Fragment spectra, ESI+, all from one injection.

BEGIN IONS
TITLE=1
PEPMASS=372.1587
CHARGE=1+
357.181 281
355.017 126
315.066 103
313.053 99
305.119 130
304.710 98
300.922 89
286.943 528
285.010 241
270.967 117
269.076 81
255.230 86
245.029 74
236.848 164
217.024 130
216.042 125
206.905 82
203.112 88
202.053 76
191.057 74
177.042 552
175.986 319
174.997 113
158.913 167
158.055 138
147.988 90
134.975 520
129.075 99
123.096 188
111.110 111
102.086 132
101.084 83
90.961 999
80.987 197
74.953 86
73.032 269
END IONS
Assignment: Tentative composition C19H23ClN5O+. A better scan would help confirm this. Much of the strong signal is not assigned to this ion. tR 6.9 min.

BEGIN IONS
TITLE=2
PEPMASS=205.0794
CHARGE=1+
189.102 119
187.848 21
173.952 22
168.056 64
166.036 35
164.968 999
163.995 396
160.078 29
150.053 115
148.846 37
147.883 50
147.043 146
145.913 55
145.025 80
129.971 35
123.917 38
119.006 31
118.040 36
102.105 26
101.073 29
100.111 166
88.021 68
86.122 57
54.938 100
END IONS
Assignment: Tentative composition C11H13N2S+. A better scan would help confirm this. Much of the strong signal is not assigned to this ion. tR 6.9 min.

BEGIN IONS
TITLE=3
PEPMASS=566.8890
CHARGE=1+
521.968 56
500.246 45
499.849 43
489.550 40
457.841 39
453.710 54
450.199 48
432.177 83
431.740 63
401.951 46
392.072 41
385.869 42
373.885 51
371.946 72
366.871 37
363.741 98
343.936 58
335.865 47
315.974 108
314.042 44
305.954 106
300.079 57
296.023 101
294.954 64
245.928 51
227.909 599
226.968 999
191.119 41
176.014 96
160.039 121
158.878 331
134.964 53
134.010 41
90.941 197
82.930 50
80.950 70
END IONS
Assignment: Likely inorganic or metal-containing ion. tR 7.0 min.

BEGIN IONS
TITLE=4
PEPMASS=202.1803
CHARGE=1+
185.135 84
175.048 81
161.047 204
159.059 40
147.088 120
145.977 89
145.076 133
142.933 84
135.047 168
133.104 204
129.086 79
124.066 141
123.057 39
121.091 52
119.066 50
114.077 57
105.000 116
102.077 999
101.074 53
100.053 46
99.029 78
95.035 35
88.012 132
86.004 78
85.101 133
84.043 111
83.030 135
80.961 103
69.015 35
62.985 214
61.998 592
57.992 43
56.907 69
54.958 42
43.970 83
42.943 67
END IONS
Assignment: Tentative composition C11H24NO2+. Much of the strong signal is not assigned to this ion. tR 7.0 min.

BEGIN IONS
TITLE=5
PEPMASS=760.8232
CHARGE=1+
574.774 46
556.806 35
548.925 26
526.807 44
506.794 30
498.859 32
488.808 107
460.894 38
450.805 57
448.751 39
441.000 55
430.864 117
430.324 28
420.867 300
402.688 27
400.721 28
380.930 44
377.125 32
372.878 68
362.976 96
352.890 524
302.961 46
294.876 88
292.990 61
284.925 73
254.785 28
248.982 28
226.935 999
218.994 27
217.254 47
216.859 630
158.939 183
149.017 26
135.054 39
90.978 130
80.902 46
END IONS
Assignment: Likely salt cluster ion: C10H10O20ClNa12+. A better scan would help confirm this. tR 7.0 min.

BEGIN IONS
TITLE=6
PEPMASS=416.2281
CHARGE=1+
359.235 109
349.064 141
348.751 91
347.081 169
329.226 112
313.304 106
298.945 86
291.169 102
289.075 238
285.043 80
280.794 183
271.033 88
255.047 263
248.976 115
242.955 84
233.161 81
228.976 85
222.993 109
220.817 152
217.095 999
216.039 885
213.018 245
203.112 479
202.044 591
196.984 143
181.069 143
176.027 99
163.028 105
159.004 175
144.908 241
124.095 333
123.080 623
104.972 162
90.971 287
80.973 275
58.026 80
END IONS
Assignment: The ion is C20H34NO8+. A better scan would help confirm this. Much of the strong signal is not assigned to this ion. tR 7.0 min.

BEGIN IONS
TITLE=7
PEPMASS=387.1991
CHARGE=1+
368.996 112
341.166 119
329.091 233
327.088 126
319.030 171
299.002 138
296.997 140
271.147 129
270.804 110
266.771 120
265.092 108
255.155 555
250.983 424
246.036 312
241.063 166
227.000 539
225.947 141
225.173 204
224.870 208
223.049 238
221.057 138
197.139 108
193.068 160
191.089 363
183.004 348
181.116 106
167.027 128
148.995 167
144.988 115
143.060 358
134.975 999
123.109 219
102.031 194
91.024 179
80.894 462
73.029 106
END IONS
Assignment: Precursor loses C5H8O4 to 255.155. tR 7.0 min.

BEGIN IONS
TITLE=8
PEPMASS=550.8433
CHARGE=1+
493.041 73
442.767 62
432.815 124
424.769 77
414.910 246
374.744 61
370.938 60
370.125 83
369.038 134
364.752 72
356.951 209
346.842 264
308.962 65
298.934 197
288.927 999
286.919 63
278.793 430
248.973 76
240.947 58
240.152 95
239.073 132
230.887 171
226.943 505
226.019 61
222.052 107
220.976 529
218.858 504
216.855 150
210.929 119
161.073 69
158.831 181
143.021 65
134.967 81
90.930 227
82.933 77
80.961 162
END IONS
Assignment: Likely inorganic or metal-containing ion. tR 7.0 min.

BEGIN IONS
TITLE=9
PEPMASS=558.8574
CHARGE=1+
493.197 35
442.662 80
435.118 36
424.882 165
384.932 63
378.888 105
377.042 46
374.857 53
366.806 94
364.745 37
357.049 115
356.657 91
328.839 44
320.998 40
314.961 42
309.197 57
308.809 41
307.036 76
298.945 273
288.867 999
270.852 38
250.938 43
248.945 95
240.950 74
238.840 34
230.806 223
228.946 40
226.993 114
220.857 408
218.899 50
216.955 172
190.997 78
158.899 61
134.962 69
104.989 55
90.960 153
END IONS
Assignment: Likely inorganic or metal-containing ion. tR 7.0 min.

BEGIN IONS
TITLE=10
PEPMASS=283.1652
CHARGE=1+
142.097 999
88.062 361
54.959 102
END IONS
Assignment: Tentative composition C14H23N2O4+. A better scan would help confirm this. Much of the strong signal is not assigned to this ion. tR 7.0 min.

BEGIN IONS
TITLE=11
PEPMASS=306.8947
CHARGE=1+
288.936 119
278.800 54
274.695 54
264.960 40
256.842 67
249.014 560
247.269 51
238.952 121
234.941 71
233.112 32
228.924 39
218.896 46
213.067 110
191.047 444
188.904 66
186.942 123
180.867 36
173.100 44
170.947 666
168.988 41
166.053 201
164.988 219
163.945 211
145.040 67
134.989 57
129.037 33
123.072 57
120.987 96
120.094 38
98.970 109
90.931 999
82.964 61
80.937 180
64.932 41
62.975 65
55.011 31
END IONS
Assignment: Likely inorganic or metal-containing ion. tR 7.0 min.

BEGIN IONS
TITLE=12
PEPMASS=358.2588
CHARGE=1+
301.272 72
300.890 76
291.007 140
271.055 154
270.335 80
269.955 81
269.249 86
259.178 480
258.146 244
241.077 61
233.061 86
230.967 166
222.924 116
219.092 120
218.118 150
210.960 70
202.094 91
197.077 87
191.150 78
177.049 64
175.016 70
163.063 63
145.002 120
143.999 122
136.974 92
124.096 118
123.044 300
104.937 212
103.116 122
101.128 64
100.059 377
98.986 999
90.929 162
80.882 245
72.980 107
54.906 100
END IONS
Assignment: Tentative composition C19H36NO5+. Much of the strong signal is not assigned to this ion. tR 7.0 min.

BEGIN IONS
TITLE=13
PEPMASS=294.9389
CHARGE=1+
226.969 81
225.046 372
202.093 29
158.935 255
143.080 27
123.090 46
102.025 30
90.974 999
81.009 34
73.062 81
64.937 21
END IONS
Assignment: Likely salt cluster ion: C4O4F6Na3+. A better scan would help confirm this. tR 7.0 min.

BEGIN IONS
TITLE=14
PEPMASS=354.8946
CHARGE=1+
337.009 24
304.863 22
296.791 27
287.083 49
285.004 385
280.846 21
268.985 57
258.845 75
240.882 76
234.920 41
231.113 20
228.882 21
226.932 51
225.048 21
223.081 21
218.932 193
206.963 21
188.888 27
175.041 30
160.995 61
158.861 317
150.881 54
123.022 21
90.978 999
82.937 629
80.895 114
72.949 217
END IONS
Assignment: Likely inorganic or metal-containing ion. tR 7.0 min.

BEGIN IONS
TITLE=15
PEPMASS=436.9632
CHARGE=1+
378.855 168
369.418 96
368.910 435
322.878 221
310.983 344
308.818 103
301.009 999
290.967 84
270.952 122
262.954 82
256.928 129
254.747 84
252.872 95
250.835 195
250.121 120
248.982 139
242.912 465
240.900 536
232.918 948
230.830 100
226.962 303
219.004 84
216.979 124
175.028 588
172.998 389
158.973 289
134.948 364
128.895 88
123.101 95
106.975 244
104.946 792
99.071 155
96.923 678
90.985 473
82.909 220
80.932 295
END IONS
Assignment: Likely inorganic or metal-containing ion. tR 7.0 min.

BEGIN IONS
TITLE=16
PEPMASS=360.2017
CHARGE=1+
302.222 32
291.770 29
268.776 37
260.024 193
224.032 42
220.020 82
218.919 39
216.084 544
210.042 32
202.931 44
184.029 40
180.070 32
176.066 231
164.016 99
163.099 80
161.972 44
160.133 48 C8H18NO2+
159.028 408 C6H7O5+
146.059 50 C9H8NO+
141.978 73
129.163 35
128.090 42
123.165 382
115.123 62
105.127 33
102.981 40
102.091 999 C5H12NO+
100.920 35
100.079 66
99.044 288 C5H7O2+
88.108 53
85.071 31
84.043 91
80.965 82
73.058 67
62.047 54
END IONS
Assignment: Tentative composition C17H30NO7+. tR 7.0 min.

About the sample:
Species: Homo sapiens
Mass spectrometer: Orbitrap Eclipse
Sample: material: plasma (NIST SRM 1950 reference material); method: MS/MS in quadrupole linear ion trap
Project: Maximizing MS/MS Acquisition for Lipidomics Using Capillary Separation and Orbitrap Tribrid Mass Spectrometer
